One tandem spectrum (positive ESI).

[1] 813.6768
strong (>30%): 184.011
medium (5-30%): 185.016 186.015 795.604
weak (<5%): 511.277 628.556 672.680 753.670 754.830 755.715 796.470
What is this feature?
Tentative composition C47H92N2O6P+. The selected precursor is its M+2 isotope peak. tR 1358 s.

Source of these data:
Species: Homo sapiens
Acquired on: LTQ Orbitrap Velos
Run details: material: cells; treatment: mock infection; strain: HEK293T-ACE2
Study: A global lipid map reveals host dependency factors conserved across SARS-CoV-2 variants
